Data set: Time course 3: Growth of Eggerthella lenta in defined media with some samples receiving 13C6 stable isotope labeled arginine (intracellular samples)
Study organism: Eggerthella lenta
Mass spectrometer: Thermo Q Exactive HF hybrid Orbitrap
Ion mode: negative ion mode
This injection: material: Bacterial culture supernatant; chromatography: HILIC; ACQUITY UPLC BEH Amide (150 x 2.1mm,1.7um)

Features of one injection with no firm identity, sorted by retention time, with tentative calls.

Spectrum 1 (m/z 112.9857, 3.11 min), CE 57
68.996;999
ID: Likely Trifluoroacetic acid, O=C(O)C(F)(F)F (C2HF3O2, [M-H]-). This scan alone may not settle the call. Confidence 0.76.
Structure candidates for C2HF3O2 [M-H]-, most likely first: Trifluoroacetic acid, O=C(O)C(F)(F)F 76%; something else 24%
Peaks: 68.996 CF3- (CO2 lost)

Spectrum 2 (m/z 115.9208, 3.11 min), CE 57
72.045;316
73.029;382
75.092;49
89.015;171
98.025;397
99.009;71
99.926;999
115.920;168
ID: No confident match or formula. The spectrum may be mixed.

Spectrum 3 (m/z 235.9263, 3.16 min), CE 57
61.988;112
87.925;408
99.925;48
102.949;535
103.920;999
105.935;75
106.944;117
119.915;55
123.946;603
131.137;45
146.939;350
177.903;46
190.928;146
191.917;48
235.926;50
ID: Likely inorganic or metal-containing ion. Confidence 0.80.

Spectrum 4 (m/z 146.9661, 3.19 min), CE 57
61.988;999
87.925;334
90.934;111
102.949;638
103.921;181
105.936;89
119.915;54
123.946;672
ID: Likely inorganic or metal-containing ion. Confidence 0.80. The spectrum may be mixed.

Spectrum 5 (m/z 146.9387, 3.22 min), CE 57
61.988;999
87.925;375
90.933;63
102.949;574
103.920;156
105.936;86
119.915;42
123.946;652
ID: Likely inorganic or metal-containing ion. Confidence 0.80.

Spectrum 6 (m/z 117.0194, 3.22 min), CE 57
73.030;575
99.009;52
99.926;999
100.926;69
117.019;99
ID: Likely Succinic acid, O=C(O)CCC(=O)O (C4H6O4, [M-H]-).

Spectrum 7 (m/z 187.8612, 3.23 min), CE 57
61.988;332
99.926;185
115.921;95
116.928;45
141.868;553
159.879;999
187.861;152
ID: Likely inorganic or metal-containing ion. Confidence 0.80.

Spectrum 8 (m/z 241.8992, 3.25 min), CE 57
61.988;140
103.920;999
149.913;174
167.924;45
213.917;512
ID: Likely inorganic or metal-containing ion. Confidence 0.80.

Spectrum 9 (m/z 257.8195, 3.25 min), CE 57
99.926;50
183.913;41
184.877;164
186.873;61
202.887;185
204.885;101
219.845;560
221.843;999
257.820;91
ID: Likely inorganic or metal-containing ion. Confidence 0.80.

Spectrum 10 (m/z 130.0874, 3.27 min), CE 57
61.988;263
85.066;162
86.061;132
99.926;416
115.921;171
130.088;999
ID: Tentative composition C6H12NO2-.

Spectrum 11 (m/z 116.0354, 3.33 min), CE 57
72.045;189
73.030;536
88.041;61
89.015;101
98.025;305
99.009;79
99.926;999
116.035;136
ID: Composition C4H6NO3-; not identified further. The spectrum may be mixed.

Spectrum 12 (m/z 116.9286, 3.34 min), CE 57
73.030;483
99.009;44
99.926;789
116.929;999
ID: Unassigned. The spectrum may be mixed.

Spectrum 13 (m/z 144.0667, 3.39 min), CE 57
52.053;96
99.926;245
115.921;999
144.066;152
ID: Tentative composition C6H10NO3-. Some main peaks are unassigned, so the spectrum may be mixed.

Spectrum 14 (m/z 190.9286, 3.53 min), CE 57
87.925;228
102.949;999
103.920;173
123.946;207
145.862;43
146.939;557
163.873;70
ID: Likely inorganic or metal-containing ion. Confidence 0.80.

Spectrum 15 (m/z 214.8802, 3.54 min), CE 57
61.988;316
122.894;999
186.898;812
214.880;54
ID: Likely inorganic or metal-containing ion. Confidence 0.80.

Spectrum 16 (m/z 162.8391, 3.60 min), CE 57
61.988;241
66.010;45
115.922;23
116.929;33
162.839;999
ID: Likely inorganic or metal-containing ion. This scan alone may not settle the call. Confidence 0.78.

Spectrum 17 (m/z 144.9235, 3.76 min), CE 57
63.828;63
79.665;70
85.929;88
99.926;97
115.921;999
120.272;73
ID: Likely inorganic or metal-containing ion. Confidence 0.80.

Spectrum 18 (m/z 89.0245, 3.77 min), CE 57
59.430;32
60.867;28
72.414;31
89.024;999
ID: Composition C3H5O3-; not identified further. This scan alone may not settle the call.

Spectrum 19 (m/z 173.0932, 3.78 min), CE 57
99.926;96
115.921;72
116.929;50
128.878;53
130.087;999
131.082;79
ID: Tentative composition C7H13N2O3-. The call may need more than this one scan. Confidence 0.81.
Structure candidates for C7H14N2O3 [M-H]-, most likely first: N-Alpha-Acetyl-Ornithine, CC(=O)NC(CCCN)C(=O)O 39%; something else 61%
Peaks: 131.082 C5H11N2O2- (C2H2O lost); 130.087 C6H12NO2- (HNCO lost)

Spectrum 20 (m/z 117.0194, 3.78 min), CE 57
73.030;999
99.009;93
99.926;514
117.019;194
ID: Likely Succinic acid, O=C(O)CCC(=O)O (C4H6O4, [M-H]-). Confidence 0.75.
Structure candidates for C4H6O4 [M-H]-, most likely first: Succinic acid, O=C(O)CCC(=O)O 75%; something else 25%
Peaks: 117.019 C4H5O4- precursor; 99.009 C4H3O3- (H2O lost); 73.030 C3H5O2- (CO2 lost)

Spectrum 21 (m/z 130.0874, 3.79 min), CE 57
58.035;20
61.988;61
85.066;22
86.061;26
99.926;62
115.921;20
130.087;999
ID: Tentative composition C6H12NO2-.

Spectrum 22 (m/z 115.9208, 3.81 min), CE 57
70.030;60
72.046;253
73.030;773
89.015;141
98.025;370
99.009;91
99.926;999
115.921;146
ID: No annotation.
